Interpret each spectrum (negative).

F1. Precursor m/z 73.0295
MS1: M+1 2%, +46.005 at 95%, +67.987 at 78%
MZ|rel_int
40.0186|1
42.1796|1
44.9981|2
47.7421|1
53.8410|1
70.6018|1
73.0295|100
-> Ion formula C3H5O2-; adduct and structure open. A better scan would help confirm this. It comes off at 620 s. Collision energy 77.

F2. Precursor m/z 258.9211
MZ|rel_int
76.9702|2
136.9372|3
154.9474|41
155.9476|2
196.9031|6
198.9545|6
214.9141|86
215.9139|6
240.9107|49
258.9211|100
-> Reads as inorganic or metal-containing ion. It comes off at 621 s. Collision energy 77.

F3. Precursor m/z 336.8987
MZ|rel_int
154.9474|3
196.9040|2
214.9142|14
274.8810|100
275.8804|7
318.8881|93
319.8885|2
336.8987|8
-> Reads as inorganic or metal-containing ion. It comes off at 622 s. Collision energy 77.

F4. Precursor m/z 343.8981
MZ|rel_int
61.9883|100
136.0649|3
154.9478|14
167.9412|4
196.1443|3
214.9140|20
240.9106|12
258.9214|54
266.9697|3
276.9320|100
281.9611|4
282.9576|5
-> Reads as inorganic or metal-containing ion. It comes off at 623 s. Collision energy 77.

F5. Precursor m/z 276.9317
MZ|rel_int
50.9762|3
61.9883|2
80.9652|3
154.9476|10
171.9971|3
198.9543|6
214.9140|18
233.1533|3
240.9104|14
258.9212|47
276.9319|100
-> Reads as inorganic or metal-containing ion. A better scan would help confirm this. It comes off at 624 s. Collision energy 77.

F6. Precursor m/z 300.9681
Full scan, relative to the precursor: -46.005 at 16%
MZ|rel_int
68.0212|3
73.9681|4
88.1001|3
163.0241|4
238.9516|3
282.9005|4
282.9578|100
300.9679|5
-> Reads as inorganic or metal-containing ion. A better scan would help confirm this. It comes off at 624 s. Collision energy 77.

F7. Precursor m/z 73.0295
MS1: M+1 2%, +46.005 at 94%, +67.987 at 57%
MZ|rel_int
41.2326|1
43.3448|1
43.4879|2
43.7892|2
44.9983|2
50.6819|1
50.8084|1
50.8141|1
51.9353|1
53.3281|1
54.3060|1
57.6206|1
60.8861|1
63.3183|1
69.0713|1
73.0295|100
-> Ion formula C3H5O2-; adduct and structure open. It comes off at 625 s. Collision energy 77.

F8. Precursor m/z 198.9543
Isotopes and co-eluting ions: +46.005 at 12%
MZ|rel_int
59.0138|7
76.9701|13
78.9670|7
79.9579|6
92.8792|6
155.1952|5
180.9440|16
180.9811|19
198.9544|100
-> Reads as inorganic or metal-containing ion. It comes off at 626 s. Collision energy 77.

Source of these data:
Sample origin: Mus musculus
Mass spectrometer: Thermo orbitrap exploris 240
Sample: material: differentiated brown adipocytes; time: 24 h; genotype: control (empty vector); treatment: 13C-labelled BCAA (Leu, Ile, Val) tracer; chromatography: HILIC; ACQUITY UPLC BEH Amide (100 × 2.1mm, 1.7um); Cell
Study: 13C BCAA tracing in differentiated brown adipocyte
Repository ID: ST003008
